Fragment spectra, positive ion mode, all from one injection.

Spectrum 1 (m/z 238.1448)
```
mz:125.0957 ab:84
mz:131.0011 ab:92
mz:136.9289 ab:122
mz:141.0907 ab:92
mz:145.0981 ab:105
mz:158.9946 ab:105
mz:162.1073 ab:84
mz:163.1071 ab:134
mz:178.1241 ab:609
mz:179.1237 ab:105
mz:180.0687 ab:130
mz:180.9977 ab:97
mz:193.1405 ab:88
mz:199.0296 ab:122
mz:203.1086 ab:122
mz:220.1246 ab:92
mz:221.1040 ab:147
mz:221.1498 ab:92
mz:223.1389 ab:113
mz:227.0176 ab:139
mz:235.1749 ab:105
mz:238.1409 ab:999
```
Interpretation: The ion is C13H20NO3+. This scan alone may not settle the call. Retention time: 280 s.

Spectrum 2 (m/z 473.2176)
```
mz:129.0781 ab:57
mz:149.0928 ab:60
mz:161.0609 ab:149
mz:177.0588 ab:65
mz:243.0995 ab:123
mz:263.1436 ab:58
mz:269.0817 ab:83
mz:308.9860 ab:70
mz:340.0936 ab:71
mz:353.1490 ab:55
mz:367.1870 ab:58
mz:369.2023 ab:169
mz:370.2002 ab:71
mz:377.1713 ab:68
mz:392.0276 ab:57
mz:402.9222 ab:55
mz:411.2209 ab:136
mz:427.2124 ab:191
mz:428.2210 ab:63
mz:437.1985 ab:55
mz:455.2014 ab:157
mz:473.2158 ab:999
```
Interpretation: Best ion formula, uncertain: C26H33O8+. Retention time: 281 s.

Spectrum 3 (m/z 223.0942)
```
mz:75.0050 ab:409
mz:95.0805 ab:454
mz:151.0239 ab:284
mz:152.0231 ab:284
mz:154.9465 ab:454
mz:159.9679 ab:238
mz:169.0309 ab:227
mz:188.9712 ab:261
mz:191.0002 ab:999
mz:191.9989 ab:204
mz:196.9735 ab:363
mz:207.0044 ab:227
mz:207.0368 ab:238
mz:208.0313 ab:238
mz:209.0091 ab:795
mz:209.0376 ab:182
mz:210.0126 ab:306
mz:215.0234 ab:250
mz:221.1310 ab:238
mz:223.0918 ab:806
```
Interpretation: Likely siloxane background ion. This scan alone may not settle the call. Retention time: 284 s.

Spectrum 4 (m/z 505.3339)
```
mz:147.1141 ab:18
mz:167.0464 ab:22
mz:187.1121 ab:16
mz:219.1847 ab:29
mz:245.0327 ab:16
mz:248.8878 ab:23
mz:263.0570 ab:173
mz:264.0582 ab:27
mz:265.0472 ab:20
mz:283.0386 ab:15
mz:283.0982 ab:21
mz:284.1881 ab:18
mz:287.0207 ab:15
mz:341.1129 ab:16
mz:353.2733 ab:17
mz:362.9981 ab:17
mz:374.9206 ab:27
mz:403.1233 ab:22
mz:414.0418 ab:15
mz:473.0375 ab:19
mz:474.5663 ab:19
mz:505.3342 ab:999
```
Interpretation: Best ion formula, uncertain: C24H50NaO9+. Another ion of the same compound would help confirm this. Retention time: 285 s.

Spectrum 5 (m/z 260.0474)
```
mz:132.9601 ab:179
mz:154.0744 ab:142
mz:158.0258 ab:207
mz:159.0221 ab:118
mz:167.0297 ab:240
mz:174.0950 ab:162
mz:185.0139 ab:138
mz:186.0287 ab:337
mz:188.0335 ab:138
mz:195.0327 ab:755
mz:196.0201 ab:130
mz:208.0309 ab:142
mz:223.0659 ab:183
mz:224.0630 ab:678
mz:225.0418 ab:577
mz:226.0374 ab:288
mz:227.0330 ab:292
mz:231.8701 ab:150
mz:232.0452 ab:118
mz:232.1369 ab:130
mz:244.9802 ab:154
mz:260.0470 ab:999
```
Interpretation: Best ion formula, uncertain: C12H10N3O2S+. This scan alone may not settle the call. Some main peaks are unassigned, so the spectrum may be mixed. Retention time: 286 s.

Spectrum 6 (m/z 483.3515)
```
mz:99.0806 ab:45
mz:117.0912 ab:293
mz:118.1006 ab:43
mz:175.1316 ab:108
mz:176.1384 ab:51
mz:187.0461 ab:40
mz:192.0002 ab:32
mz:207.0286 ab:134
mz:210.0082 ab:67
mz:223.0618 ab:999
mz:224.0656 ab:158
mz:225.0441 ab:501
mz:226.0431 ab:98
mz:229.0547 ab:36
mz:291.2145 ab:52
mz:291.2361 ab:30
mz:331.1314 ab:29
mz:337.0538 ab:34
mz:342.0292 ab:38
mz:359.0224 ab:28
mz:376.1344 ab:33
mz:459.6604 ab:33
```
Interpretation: Likely siloxane background ion. Retention time: 287 s.

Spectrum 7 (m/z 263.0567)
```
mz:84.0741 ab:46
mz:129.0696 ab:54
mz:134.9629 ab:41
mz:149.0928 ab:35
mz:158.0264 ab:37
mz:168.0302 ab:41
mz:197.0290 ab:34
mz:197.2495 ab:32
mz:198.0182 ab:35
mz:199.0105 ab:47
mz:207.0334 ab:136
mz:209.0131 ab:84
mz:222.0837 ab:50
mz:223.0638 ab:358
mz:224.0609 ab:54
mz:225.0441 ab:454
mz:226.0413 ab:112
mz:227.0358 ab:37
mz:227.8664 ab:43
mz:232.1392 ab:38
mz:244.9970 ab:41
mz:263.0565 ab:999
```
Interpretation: Likely siloxane background ion. Retention time: 287 s.

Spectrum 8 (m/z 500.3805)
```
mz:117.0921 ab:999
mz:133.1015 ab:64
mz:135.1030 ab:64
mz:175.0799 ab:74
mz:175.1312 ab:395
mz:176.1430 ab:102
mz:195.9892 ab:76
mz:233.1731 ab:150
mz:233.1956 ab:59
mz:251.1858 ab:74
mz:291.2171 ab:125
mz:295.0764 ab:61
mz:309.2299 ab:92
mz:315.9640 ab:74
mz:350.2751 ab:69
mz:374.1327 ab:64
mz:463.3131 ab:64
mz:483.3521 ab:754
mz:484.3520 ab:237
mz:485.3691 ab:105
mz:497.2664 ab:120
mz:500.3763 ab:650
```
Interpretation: Best ion formula, uncertain: C24H54NO9+. Retention time: 289 s.

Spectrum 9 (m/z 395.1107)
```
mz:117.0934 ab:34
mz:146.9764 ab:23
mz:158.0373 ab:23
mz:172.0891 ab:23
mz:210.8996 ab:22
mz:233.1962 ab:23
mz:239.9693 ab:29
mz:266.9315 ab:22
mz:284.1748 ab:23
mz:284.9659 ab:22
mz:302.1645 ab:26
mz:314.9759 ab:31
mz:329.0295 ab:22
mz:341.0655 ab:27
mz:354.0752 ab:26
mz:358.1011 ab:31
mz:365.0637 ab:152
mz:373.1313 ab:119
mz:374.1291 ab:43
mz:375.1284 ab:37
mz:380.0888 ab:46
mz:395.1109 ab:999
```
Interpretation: Ion C20H20NaO7+, likely [M+Na]+ of C20H20O7; structure open. Retention time: 290 s.

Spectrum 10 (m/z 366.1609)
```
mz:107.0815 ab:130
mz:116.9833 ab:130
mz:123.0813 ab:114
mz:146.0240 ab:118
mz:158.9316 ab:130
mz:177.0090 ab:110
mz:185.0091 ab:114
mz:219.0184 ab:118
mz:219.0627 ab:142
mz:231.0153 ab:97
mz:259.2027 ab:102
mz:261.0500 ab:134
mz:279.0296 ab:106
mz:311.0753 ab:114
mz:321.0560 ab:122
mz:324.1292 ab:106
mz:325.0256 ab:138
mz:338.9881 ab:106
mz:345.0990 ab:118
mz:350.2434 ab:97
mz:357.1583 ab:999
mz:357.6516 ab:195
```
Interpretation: No formula scored well. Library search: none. Retention time: 292 s.

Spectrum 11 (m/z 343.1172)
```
mz:133.0648 ab:17 [C9H9O+]
mz:135.0095 ab:12
mz:153.0168 ab:15 [C7H5O4+]
mz:168.0592 ab:9
mz:244.0325 ab:9
mz:256.0717 ab:8
mz:269.0463 ab:13
mz:270.0483 ab:10
mz:284.0712 ab:40
mz:285.0757 ab:63 [C16H13O5+ (loss of C3H6O)]
mz:286.0846 ab:13
mz:301.0325 ab:8
mz:311.0954 ab:10
mz:312.0638 ab:60
mz:313.0714 ab:348 [C17H13O6+ (loss of C2H6)]
mz:314.0743 ab:43
mz:315.0550 ab:11
mz:315.0956 ab:9
mz:328.0941 ab:64
mz:329.0636 ab:9
mz:330.0735 ab:65
mz:343.1176 ab:999 [C19H19O6+ precursor]
```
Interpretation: Likely 6-Demethoxytangeretin, COc1ccc(-c2cc(=O)c3c(OC)cc(OC)c(OC)c3o2)cc1 or a close isomer (C19H18O6, [M+H]+). Class: Flavonoids. Retention time: 294 s.
Structure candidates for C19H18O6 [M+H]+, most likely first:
0.23 6-Demethoxytangeretin, COc1ccc(-c2cc(=O)c3c(OC)cc(OC)c(OC)c3o2)cc1
0.11 Scutellarein tetramethyl ether, COc1ccc(-c2cc(=O)c3c(OC)c(OC)c(OC)cc3o2)cc1
0.04 COc1ccc(-c2coc3c(OC)c(OC)cc(OC)c3c2=O)cc1
0.62 not listed

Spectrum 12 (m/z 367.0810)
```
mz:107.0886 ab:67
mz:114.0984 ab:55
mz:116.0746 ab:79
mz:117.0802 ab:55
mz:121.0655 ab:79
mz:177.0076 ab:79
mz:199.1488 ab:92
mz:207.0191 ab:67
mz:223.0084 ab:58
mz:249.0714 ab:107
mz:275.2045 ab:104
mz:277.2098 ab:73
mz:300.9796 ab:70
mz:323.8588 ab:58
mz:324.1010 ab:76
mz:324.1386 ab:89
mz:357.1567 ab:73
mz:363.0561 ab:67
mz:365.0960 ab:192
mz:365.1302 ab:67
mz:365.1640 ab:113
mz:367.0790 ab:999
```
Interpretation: Best ion formula, uncertain: C18H16NaO7+. This scan alone may not settle the call. Retention time: 294 s.

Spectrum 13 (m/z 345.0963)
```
mz:148.0487 ab:14
mz:168.0092 ab:10
mz:177.0000 ab:9
mz:181.0170 ab:9
mz:199.0239 ab:14
mz:242.0506 ab:11
mz:269.0475 ab:9
mz:282.1118 ab:9
mz:284.0674 ab:59
mz:285.0813 ab:22
mz:299.0873 ab:8
mz:312.0624 ab:81
mz:313.0707 ab:144 [C17H13O6+ (loss of CH4O)]
mz:314.0698 ab:41
mz:315.0493 ab:13
mz:328.0936 ab:18
mz:329.0570 ab:12
mz:330.0725 ab:157
mz:331.0754 ab:31
mz:332.1706 ab:10
mz:343.1174 ab:359
mz:345.0980 ab:999 [C18H17O7+ precursor]
```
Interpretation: Ion C18H17O7+, likely [M+H]+ of C18H16O7; structure open. This scan alone may not settle the call. Retention time: 295 s.
Structure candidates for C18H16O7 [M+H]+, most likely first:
0.07 Cirsilineol, COc1cc(-c2cc(=O)c3c(O)c(OC)c(OC)cc3o2)ccc1O
0.04 COc1cc(-c2coc3c(OC)c(O)cc(OC)c3c2=O)ccc1O
0.04 COc1ccc(-c2oc3cc(O)cc(O)c3c(=O)c2OC)cc1OC
0.85 not listed

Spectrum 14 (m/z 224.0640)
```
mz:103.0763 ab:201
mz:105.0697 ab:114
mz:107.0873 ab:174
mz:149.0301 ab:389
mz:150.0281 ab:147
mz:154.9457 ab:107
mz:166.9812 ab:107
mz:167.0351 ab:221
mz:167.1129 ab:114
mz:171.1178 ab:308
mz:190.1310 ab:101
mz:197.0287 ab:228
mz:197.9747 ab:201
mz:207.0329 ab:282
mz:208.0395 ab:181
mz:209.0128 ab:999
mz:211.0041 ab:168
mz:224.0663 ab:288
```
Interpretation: No formula scored well. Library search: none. Retention time: 304 s.

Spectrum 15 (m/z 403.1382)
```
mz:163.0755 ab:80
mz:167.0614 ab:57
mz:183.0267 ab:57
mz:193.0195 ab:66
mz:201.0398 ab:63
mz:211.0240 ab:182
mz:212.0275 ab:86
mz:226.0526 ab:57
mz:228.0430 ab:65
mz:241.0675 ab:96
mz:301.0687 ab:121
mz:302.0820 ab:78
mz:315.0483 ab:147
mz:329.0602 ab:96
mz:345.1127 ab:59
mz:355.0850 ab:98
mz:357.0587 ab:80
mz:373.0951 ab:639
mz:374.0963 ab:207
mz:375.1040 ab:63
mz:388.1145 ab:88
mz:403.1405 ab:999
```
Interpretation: The ion is C21H23O8+. Retention time: 309 s.

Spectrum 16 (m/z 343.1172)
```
mz:153.0179 ab:9 [C7H5O4+]
mz:239.0690 ab:13 [C15H11O3+]
mz:240.2323 ab:156
mz:241.2309 ab:22
mz:253.0846 ab:10 [C16H13O3+ (loss of C3H6O3)]
mz:254.0900 ab:15
mz:281.0811 ab:25 [C17H13O4+ (loss of C2H6O2)]
mz:282.0906 ab:27
mz:284.0630 ab:9
mz:285.0704 ab:42
mz:297.0759 ab:44 [C17H13O5+ (loss of C2H6O)]
mz:299.0899 ab:69 [C17H15O5+ (loss of C2H4O)]
mz:309.0770 ab:40 [C18H13O5+ (loss of CH6O)]
mz:310.0854 ab:17
mz:311.0539 ab:17
mz:311.0898 ab:33 [C18H15O5+ (loss of CH4O)]
mz:312.0611 ab:9
mz:313.0701 ab:148 [C17H13O6+ (loss of C2H6)]
mz:314.0762 ab:33
mz:327.0862 ab:42 [C18H15O6+ (loss of CH4)]
mz:328.0937 ab:38
mz:343.1176 ab:999 [C19H19O6+ precursor]
```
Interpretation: The ion is C19H19O6+. Class: Flavonoids. Retention time: 314 s.

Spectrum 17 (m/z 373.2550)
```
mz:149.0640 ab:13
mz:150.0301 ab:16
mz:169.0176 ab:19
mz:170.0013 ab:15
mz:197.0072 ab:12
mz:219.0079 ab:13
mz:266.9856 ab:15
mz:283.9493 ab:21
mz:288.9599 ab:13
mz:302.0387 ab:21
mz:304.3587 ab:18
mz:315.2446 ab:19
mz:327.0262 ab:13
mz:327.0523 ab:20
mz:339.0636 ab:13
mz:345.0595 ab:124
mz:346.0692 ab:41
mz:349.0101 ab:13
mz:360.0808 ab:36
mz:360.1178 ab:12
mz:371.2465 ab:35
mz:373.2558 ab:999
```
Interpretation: Best ion formula, uncertain: C18H38NaO6+. Another ion of the same compound would help confirm this. Retention time: 317 s.

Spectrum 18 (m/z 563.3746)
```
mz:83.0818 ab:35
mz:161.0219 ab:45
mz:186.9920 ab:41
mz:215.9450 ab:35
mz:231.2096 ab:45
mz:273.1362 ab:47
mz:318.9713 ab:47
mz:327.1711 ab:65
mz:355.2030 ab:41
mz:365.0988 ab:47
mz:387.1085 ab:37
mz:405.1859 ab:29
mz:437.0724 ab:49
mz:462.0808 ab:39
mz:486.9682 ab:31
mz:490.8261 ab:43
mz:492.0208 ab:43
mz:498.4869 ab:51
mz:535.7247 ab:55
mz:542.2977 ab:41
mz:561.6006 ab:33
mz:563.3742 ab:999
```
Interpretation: The ion is C27H56NaO10+. Another ion of the same compound would help confirm this. Retention time: 317 s.

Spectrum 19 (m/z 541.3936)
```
mz:117.0897 ab:999 [C6H13O2+]
mz:118.0892 ab:92
mz:175.0957 ab:63 [C8H15O4+]
mz:175.1326 ab:631 [C9H19O3+]
mz:176.1356 ab:131
mz:233.1735 ab:692 [C12H25O4+]
mz:234.1801 ab:55
mz:291.2187 ab:69
mz:349.2547 ab:76 [C18H37O6+]
mz:359.9814 ab:67
mz:367.2681 ab:61 [C18H39O7+]
mz:368.1324 ab:74
mz:377.1020 ab:59
mz:437.0247 ab:63
mz:445.2885 ab:61
mz:456.9971 ab:67
mz:458.0197 ab:57
mz:498.9933 ab:110
mz:499.4718 ab:59
mz:507.4951 ab:227
mz:507.9999 ab:71
mz:541.3975 ab:401 [C27H57O10+ precursor]
```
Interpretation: Likely PPG (9), CC(O)COC(C)COC(C)COC(C)COC(C)COC(C)COC(C)COC(C)COC(C)CO (C27H56O10, [M+H]+). Class: Organooxygen compounds. Retention time: 321 s.
Structure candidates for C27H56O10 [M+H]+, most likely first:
0.85 PPG (9), CC(O)COC(C)COC(C)COC(C)COC(C)COC(C)COC(C)COC(C)COC(C)CO
0.15 not listed

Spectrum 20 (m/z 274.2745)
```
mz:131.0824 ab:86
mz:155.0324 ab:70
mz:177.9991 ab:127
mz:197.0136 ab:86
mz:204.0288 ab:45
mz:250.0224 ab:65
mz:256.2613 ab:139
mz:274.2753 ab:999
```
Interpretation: Best ion formula, uncertain: C16H36NO2+. Retention time: 322 s.

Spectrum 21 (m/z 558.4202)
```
mz:117.0914 ab:702 [C6H13O2+]
mz:175.1341 ab:999
mz:196.1194 ab:130
mz:213.0411 ab:103
mz:226.9111 ab:112
mz:233.0741 ab:126
mz:233.1716 ab:279
mz:258.0435 ab:117
mz:309.2343 ab:180
mz:319.2233 ab:122
mz:325.1494 ab:112
mz:350.2275 ab:126
mz:367.2688 ab:130 [C18H39O7+]
mz:425.3157 ab:108
mz:426.8834 ab:117
mz:429.0729 ab:130
mz:456.4533 ab:103
mz:465.3378 ab:149 [C24H49O8+ (loss of C3H11NO2)]
mz:480.9365 ab:140
mz:508.6881 ab:189
mz:541.3928 ab:837 [C27H57O10+ (loss of NH3)]
mz:558.4237 ab:841 [C27H60NO10+ precursor]
```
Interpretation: Best ion formula, uncertain: C27H60NO10+. Another ion of the same compound would help confirm this. Retention time: 323 s.

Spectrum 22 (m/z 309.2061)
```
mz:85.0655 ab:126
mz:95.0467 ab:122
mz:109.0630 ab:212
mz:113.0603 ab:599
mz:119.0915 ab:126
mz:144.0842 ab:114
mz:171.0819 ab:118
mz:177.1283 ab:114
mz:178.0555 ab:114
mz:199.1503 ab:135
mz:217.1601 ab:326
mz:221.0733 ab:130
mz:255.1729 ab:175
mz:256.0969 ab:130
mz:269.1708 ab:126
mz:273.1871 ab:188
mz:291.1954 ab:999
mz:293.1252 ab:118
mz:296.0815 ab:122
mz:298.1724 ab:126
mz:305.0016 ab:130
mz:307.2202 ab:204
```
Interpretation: Best ion formula, uncertain: C18H29O4+. Some main peaks are unassigned, so the spectrum may be mixed. Retention time: 325 s.

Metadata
Source: Citrus sinensis
MS platform: maXis 4G
Extract: ethanol
Strain: Valencia orange
Material: leaf
Dataset: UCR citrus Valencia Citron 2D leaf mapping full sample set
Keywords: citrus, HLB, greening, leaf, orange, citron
